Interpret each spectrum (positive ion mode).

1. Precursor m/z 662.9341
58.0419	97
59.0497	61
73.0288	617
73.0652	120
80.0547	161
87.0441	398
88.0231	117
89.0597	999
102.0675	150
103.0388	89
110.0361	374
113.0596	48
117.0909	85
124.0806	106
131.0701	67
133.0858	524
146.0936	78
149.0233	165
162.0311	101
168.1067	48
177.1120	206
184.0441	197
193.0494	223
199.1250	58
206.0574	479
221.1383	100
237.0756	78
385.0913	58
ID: Low-mass fragments fit 131.0701 C6H11O3+, 117.0909 C6H13O2+, 103.0388 C4H7O3+, 89.0597 C4H9O2+, 87.0441 C4H7O2+, 73.0652 C4H9O+, 73.0288 C3H5O2+, 59.0497 C3H7O+. RT = 719 s Energy setting: 30.

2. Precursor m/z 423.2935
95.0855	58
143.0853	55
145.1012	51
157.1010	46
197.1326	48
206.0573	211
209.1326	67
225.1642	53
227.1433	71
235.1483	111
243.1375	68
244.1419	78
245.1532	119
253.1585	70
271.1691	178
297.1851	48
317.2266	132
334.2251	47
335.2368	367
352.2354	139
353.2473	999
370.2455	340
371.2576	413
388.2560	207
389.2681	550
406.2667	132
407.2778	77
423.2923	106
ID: Tentative composition C24H40NO5+. The selected precursor is its M+1 isotope peak. RT = 711 s Energy setting: 30.

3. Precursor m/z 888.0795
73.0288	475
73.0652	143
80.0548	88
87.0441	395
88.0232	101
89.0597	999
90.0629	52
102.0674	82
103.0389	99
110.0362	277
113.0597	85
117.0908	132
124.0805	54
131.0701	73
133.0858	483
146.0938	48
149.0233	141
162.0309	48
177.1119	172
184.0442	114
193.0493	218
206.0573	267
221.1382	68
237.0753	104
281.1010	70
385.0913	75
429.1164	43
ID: Low-mass fragments fit 131.0701 C6H11O3+, 117.0908 C6H13O2+, 113.0597 C6H9O2+, 103.0389 C4H7O3+, 89.0597 C4H9O2+, 87.0441 C4H7O2+, 73.0652 C4H9O+, 73.0288 C3H5O2+. RT = 720 s Energy setting: 30.

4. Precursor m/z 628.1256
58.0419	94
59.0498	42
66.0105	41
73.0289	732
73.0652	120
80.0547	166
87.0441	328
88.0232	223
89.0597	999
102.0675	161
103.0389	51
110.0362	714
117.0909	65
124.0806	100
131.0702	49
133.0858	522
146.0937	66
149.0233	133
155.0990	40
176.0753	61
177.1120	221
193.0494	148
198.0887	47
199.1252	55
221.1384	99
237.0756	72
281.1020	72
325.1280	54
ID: Low-mass fragments fit 117.0909 C6H13O2+, 103.0389 C4H7O3+, 89.0597 C4H9O2+, 87.0441 C4H7O2+, 73.0652 C4H9O+, 73.0289 C3H5O2+. The spectrum may be mixed. RT = 705 s Energy setting: 30.

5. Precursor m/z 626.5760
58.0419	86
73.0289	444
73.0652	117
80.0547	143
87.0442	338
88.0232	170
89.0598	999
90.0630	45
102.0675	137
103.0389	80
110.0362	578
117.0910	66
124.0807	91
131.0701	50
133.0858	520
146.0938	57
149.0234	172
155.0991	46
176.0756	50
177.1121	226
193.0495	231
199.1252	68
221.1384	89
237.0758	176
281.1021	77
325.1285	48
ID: Low-mass fragments fit 117.0910 C6H13O2+, 103.0389 C4H7O3+, 89.0598 C4H9O2+, 87.0442 C4H7O2+, 73.0652 C4H9O+, 73.0289 C3H5O2+. The spectrum may be mixed. RT = 697 s Energy setting: 30.

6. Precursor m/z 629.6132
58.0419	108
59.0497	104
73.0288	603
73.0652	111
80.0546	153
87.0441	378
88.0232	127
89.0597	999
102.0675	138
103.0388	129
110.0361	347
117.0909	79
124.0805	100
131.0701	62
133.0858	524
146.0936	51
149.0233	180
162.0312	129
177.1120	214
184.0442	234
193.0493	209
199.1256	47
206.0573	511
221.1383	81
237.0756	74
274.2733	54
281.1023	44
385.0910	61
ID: Low-mass fragments fit 131.0701 C6H11O3+, 117.0909 C6H13O2+, 103.0388 C4H7O3+, 89.0597 C4H9O2+, 87.0441 C4H7O2+, 73.0652 C4H9O+, 73.0288 C3H5O2+, 59.0497 C3H7O+. RT = 719 s Energy setting: 30.

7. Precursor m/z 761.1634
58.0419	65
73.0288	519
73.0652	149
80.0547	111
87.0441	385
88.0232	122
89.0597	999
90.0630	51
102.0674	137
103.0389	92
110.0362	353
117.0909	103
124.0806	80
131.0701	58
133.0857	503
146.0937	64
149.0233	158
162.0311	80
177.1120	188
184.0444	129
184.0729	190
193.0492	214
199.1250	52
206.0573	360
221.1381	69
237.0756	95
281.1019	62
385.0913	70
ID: Low-mass fragments fit 131.0701 C6H11O3+, 117.0909 C6H13O2+, 103.0389 C4H7O3+, 89.0597 C4H9O2+, 87.0441 C4H7O2+, 73.0652 C4H9O+, 73.0288 C3H5O2+. RT = 720 s Energy setting: 30.

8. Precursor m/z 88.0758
61.0292	46
66.0105	60
66.0162	71
70.0656	830	C4H8N+ (loss of H2O)
70.9424	87
71.0131	69
71.0495	78	C4H7O+ (loss of NH3)
72.9985	106
74.9980	142
77.0021	71
86.0066	241
88.0756	999	precursor
ID: Likely formula C4H9NO ([M+H]+, ion C4H10NO+). A better scan would help confirm this. (p = 0.89). RT = 702 s Energy setting: 30.
Ranked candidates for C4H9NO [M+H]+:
- 3-iminobutan-2-ol, CC(=N)C(C)O, p=0.12
- 4-iminobutan-2-ol, CC(O)CC=N, p=0.07
- 4-iminobutan-1-ol, N=CCCCO, p=0.05
- other, p=0.76

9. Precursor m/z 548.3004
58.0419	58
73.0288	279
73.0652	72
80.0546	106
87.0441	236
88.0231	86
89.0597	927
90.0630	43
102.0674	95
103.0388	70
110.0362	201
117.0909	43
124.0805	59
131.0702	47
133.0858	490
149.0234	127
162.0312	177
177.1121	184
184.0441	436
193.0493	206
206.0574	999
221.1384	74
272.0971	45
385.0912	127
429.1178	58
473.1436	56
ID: Low-mass fragments fit 103.0388 C4H7O3+, 89.0597 C4H9O2+, 87.0441 C4H7O2+, 73.0652 C4H9O+, 73.0288 C3H5O2+. Candidate ion formulas, none certain: C26H47NO9P+ 0.17. The spectrum may be mixed. RT = 716 s Energy setting: 30.

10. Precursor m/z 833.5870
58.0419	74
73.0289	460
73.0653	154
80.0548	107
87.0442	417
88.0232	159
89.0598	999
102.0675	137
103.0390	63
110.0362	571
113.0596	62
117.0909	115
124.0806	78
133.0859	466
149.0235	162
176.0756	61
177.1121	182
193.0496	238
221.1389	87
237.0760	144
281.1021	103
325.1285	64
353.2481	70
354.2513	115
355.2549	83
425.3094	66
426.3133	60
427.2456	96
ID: Low-mass fragments fit 117.0909 C6H13O2+, 113.0596 C6H9O2+, 103.0390 C4H7O3+, 89.0598 C4H9O2+, 87.0442 C4H7O2+, 73.0653 C4H9O+, 73.0289 C3H5O2+. RT = 708 s Energy setting: 30.

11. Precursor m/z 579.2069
58.0419	116
66.0104	49
73.0288	525	C3H5O2+
73.0652	95	C4H9O+
80.0547	152
87.0441	330	C4H7O2+
88.0231	225
89.0597	999	C4H9O2+
102.0674	168
103.0388	83	C4H7O3+
110.0361	723	C6H6O2+•
117.0908	56	C6H13O2+
124.0805	107
131.0701	57	C6H11O3+
133.0857	543
146.0936	71
149.0233	229	C8H5O3+
155.0990	62
176.0753	62
177.1120	232	C8H17O4+
193.0493	314	C10H9O4+
199.1249	69
221.1381	93	C10H21O5+
237.0755	175	C12H13O5+
281.1016	97	C14H17O6+
325.1278	63	C16H21O7+
385.0911	113	C20H17O8+
429.1175	187	C22H21O9+
ID: Likely formula C28H34O13 ([M+H]+, ion C28H35O13+). (p = 0.70) The spectrum may be mixed. RT = 699 s Energy setting: 30.

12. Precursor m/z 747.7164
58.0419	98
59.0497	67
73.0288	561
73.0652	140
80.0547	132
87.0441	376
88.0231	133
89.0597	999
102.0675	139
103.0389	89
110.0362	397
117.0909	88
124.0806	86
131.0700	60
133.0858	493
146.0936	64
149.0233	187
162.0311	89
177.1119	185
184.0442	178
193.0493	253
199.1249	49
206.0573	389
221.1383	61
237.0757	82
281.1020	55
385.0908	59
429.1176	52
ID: Low-mass fragments fit 117.0909 C6H13O2+, 103.0389 C4H7O3+, 89.0597 C4H9O2+, 87.0441 C4H7O2+, 73.0652 C4H9O+, 73.0288 C3H5O2+, 59.0497 C3H7O+. RT = 719 s Energy setting: 30.

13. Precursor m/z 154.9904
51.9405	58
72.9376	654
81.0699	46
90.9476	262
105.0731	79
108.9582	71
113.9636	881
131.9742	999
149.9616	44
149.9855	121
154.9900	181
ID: Likely inorganic or metal-containing ion. (p = 0.80). RT = 704 s Energy setting: 30.

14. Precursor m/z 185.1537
55.0548	305	C4H7+
57.0705	248	C4H9+
67.0546	128	C5H7+
69.0704	995	C5H9+
71.0496	125	C4H7O+
71.0860	156	C5H11+
79.0546	96	C6H7+
81.0701	292	C6H9+
83.0494	71	C5H7O+
83.0857	976	C6H11+
85.0649	71	C5H9O+
93.0698	457	C7H9+ (loss of C4H12O2)
95.0854	280	C7H11+ (loss of C4H10O2)
97.0648	300	C6H9O+ (loss of C5H12O)
97.1012	145	C7H13+ (loss of C4H8O2)
107.0854	442	C8H11+ (loss of C3H10O2)
109.1011	260	C8H13+ (loss of C3H8O2)
111.0804	296	C7H11O+ (loss of C4H10O)
115.0753	71	C6H11O2+ (loss of C5H10)
116.9716	72
117.9797	93
121.1011	281	C9H13+ (loss of C2H8O2)
123.1166	127	C9H15+ (loss of C2H6O2)
125.0959	109	C8H13O+ (loss of C3H8O)
125.1323	83	C9H17+ (loss of C2H4O2)
126.0546	74
149.1325	999	C11H17+ (loss of 2 H2O)
167.1430	366	C11H19O+ (loss of H2O)
ID: Likely delta-Undecalactone, CCCCCCC1CCCC(=O)O1 or a close isomer (C11H20O2, [M+H]+). (p = 0.80). RT = 688 s Energy setting: 30.
Ranked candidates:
- delta-Undecalactone, CCCCCCC1CCCC(=O)O1 as [M+H]+, p=0.24
- 11-hydroxyundecanoic acid, O=C(O)CCCCCCCCCCO as [M+H-H2O]+, p=0.06
- CCCCCCC1(C)CCC(=O)O1 as [M+H]+, p=0.04
- other, p=0.66

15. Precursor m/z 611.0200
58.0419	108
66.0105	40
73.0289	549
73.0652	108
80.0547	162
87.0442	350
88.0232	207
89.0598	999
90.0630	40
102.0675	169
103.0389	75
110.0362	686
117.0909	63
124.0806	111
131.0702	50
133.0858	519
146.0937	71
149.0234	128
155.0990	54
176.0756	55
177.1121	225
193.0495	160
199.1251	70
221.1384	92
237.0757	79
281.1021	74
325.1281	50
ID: Low-mass fragments fit 117.0909 C6H13O2+, 103.0389 C4H7O3+, 89.0598 C4H9O2+, 87.0442 C4H7O2+, 73.0652 C4H9O+, 73.0289 C3H5O2+. Candidate ion formulas, none certain: C20H21O18P2+ 0.20. The spectrum may be mixed. RT = 700 s Energy setting: 30.

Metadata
Mass spectrometer: Thermo Scientific Q Exactive Plus
